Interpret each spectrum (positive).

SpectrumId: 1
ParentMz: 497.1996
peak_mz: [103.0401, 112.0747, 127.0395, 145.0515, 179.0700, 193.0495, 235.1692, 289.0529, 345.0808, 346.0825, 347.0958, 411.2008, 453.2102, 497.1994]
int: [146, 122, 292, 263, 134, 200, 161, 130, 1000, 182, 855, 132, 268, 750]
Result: Best ion formula, uncertain: C22H34NaO11+. (p = 0.54). Eluted at 4.0 min.

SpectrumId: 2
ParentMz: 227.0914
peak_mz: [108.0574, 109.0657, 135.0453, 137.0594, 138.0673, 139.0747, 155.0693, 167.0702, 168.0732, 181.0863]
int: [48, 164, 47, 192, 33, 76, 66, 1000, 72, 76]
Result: Assigned ions: 167.0702 C9H11O3+, 137.0594 C8H9O2+, 109.0657 C7H9O+. Likely formula C11H14O5 ([M+H]+, ion C11H15O5+). (p = 0.87). Eluted at 3.7 min.

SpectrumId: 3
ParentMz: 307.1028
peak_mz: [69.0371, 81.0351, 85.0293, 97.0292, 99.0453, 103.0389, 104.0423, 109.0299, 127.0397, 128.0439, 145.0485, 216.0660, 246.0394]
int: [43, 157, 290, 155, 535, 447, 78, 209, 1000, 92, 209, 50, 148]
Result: Ion formula C12H19O9+; adduct and structure open. A better scan would help confirm this. (p = 0.98). Eluted at 4.0 min.
Structure candidates, most likely first: CC(O)(CC(=O)O)CC(=O)OCC1OC(O)C(O)C(O)C1O as [M+H-H2O]+, p=0.30; OCC1=CC(O)C(O)C(OC2C(CO)OC(O)C(O)C2O)O1 as [M+H-H2O]+, p=0.04; CC(=O)OCC1OC(OC2COC(=O)C2)C(O)C(O)C1O as [M+H]+ (in silico), p=0.03; other, p=0.63

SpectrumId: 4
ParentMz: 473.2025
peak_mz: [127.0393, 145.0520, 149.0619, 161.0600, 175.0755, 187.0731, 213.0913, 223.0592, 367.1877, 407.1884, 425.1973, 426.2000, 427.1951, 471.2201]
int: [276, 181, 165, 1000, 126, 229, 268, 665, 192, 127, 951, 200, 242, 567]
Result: Best ion formula, uncertain: C22H33O11+. A better scan would help confirm this. Eluted at 3.9 min.

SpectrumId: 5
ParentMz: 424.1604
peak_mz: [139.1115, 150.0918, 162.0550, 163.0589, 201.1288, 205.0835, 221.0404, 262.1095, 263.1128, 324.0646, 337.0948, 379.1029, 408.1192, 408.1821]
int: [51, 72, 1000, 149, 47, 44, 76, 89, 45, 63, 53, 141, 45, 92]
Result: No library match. No confident formula. Neutral losses: C2H7N to 379.1029. Low-mass fragments fit 150.0918 C9H12NO+, 139.1115 C9H15O+. Eluted at 3.8 min.

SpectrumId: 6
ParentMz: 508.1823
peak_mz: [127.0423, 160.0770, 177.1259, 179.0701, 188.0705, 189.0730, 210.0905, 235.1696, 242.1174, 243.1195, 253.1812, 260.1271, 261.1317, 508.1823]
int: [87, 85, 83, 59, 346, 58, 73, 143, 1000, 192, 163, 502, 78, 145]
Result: Peaks explained: 242.1174 C15H16NO2+, 235.1696 C15H23O2+, 188.0705 C11H10NO2+. Likely formula C24H29NO11 ([M+H]+, ion C24H30NO11+). Class: Quinolines and derivatives. (p = 0.88). Eluted at 3.9 min.

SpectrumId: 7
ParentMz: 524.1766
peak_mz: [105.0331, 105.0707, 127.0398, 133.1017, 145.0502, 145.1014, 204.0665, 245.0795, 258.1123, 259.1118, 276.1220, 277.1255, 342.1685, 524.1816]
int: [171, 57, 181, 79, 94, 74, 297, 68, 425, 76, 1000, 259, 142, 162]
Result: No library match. No confident formula. Low-mass fragments fit 145.1014 C11H13+, 133.1017 C10H13+. Eluted at 3.9 min.

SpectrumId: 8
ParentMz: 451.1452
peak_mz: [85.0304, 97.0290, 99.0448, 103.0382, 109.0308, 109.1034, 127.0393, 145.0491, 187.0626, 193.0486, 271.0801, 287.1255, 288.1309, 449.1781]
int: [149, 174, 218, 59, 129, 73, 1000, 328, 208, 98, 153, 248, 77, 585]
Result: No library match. No confident formula. Neutral losses: C12H20O10 to 127.0393. Low-mass fragments fit 127.0393 C6H7O3+, 97.0290 C5H5O2+. Eluted at 3.8 min.

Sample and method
Source given for the study: food metagenome
Acquired on: maXis
Extract: ethanol-water
Material: food
Method: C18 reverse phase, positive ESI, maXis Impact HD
Study: GFOP - Food - Plate1-26;28
